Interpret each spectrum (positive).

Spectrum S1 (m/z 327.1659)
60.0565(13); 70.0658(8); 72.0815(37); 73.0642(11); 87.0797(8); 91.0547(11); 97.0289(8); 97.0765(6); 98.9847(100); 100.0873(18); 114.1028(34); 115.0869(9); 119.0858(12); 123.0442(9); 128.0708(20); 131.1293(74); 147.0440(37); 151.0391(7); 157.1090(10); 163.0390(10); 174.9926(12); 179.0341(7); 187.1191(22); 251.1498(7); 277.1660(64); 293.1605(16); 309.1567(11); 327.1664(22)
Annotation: Ion formula probably C14H23N4O5+. Collision energy 27.5.
Peak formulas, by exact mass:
70.0658 C4H8N+
72.0815 C4H10N+
73.0642 C4H9O+
87.0797 C5H11O+
91.0547 C7H7+
97.0289 C5H5O2+
97.0765 C5H9N2+
100.0873 C4H10N3+
114.1028 C5H12N3+
115.0869 C5H11N2O+
119.0858 C9H11+
123.0442 C7H7O2+
128.0708 C6H10NO2+
131.1293 C5H15N4+
147.0440 C9H7O2+
151.0391 C8H7O3+
157.1090 C6H13N4O+
163.0390 C9H7O3+
179.0341 C9H7O4+
187.1191 C7H15N4O2+
251.1498 C12H19N4O2+
309.1567 C14H21N4O4+
327.1664 C14H23N4O5+ (precursor)

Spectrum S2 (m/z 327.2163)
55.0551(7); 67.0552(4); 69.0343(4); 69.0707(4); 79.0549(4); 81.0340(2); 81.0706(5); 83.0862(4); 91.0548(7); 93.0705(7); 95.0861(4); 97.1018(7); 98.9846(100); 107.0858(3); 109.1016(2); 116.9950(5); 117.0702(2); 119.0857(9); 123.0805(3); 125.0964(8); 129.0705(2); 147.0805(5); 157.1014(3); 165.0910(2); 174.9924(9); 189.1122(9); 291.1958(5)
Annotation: Ion C18H31O5+, likely [M+H]+ of C18H30O5; structure open. Some main peaks are unassigned, so the spectrum may be mixed. Collision energy 27.5.

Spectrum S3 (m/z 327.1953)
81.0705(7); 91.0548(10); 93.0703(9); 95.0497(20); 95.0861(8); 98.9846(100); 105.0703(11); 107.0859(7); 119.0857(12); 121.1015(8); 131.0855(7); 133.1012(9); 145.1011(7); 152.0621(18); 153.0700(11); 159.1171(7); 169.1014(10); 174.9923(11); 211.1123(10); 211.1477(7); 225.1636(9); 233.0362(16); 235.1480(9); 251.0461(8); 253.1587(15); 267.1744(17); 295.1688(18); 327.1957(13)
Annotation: Ion formula probably C21H27O3+. Collision energy 27.5.
Peak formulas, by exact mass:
81.0705 C6H9+
91.0548 C7H7+
93.0703 C7H9+
95.0497 C6H7O+
95.0861 C7H11+
105.0703 C8H9+
107.0859 C8H11+
119.0857 C9H11+
121.1015 C9H13+
131.0855 C10H11+
133.1012 C10H13+
145.1011 C11H13+
152.0621 C12H8+•
153.0700 C12H9+
159.1171 C12H15+
169.1014 C13H13+
211.1123 C15H15O+
211.1477 C16H19+
225.1636 C17H21+
235.1480 C18H19+
253.1587 C18H21O+
267.1744 C19H23O+
295.1688 C20H23O2+
327.1957 C21H27O3+ (precursor)

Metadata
Species named by the depositors: Albizia julibrissin
MS platform: Q Exactive
Dataset: Reference metabolome of Albizia julibrissin, several tissues, redundant spectra removed
